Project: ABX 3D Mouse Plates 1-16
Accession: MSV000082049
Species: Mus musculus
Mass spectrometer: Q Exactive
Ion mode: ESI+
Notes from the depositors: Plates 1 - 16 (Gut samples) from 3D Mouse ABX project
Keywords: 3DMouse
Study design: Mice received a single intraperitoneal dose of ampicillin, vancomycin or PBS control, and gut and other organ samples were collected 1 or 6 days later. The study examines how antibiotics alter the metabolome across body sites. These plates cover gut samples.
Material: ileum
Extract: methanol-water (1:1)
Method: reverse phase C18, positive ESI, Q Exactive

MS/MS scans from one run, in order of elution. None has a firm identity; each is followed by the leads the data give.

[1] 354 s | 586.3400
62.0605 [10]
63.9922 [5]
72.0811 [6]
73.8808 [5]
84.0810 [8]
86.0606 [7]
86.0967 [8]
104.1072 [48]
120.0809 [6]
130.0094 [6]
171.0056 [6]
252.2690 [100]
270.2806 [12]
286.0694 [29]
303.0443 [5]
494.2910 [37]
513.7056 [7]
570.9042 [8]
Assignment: Small ions: 120.0809 C8H10N+, 104.1072 C5H14NO+, 86.0967 C5H12N+, 86.0606 C4H8NO+, 84.0810 C5H10N+, 72.0811 C4H10N+, 62.0605 C2H8NO+. Commonly read as 104.1072 (choline), though other structures fit. Candidate ion formulas, none certain: C33H48NO8+, score 0.10. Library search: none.

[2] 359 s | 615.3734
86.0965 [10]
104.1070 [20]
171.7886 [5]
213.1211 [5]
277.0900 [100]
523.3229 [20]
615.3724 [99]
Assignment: Small ions: 104.1070 C5H14NO+, 86.0965 C5H12N+. Commonly read as 104.1070 (choline), though other structures fit. No confident formula. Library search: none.

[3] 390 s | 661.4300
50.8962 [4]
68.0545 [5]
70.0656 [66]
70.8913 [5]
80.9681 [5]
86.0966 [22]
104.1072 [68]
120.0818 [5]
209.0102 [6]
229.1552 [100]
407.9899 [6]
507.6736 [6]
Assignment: Small ions: 120.0818 C8H10N+, 104.1072 C5H14NO+, 86.0966 C5H12N+, 70.0656 C4H8N+. Commonly read as 104.1072 (choline), 86.0966 (leucine or isoleucine immonium), 70.0656 (proline immonium), though other structures fit. No confident formula. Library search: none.

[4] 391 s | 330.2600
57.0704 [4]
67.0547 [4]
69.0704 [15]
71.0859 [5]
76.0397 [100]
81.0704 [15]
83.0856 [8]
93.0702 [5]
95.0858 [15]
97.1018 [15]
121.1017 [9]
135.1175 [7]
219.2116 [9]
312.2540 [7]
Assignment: Small ions: 121.1017 C9H13+, 97.1018 C7H13+, 95.0858 C7H11+, 93.0702 C7H9+, 83.0856 C6H11+, 81.0704 C6H9+, 76.0397 C2H6NO2+, 71.0859 C5H11+, 69.0704 C5H9+. No confident formula. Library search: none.

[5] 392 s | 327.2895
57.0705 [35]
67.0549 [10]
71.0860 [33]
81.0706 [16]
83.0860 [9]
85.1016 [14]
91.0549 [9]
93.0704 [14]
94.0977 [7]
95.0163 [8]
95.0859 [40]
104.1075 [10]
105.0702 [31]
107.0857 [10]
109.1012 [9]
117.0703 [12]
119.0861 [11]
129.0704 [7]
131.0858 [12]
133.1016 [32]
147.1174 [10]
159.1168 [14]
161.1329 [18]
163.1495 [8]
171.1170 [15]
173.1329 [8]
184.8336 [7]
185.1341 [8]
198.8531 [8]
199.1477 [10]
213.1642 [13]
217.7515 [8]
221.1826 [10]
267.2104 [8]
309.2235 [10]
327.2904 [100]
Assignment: Tentatively the lipid MG 17:0 (C20H40O4, [M+H-H2O]+).
Peak formulas, by exact mass: 327.2904 precursor; 173.1329 C13H17+; 161.1329 C12H17+; 159.1168 C12H15+; 147.1174 C11H15+; 133.1016 C10H13+; 131.0858 C10H11+; 119.0861 C9H11+; 117.0703 C9H9+; 109.1012 C8H13+; 107.0857 C8H11+; 105.0702 C8H9+; 95.0859 C7H11+; 93.0704 C7H9+; 91.0549 C7H7+; 85.1016 C6H13+; 83.0860 C6H11+; 81.0706 C6H9+; 71.0860 C5H11+; 67.0549 C5H7+; 57.0705 C4H9+

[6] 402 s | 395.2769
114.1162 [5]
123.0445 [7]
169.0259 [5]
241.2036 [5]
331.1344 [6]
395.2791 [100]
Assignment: Composition C21H40NaO5+; not identified further. This ion alone may not settle the call.

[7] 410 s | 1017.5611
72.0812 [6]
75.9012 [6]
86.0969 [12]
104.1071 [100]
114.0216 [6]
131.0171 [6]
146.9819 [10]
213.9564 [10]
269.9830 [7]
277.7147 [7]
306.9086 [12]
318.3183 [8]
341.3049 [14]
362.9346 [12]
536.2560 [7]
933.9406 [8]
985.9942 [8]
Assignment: Small ions: 104.1071 C5H14NO+, 86.0969 C5H12N+, 72.0812 C4H10N+. Commonly read as 104.1071 (choline), though other structures fit. No confident formula. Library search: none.

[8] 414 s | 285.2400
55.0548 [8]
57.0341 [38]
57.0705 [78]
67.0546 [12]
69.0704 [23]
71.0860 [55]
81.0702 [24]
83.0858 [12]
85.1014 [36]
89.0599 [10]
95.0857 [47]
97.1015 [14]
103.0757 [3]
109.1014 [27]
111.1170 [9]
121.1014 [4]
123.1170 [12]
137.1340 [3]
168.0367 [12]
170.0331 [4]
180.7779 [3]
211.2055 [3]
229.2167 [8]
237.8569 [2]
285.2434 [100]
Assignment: Best ion formula, uncertain: C17H33O3+.
Peak formulas, by exact mass: 285.2434 precursor; 229.2167 C14H29O2+ (loss of C3H4O); 123.1170 C9H15+; 121.1014 C9H13+; 111.1170 C8H15+; 109.1014 C8H13+; 97.1015 C7H13+; 95.0857 C7H11+; 85.1014 C6H13+; 83.0858 C6H11+; 81.0702 C6H9+; 71.0860 C5H11+; 69.0704 C5H9+; 67.0546 C5H7+; 57.0705 C4H9+; 57.0341 C3H5O+; 55.0548 C4H7+
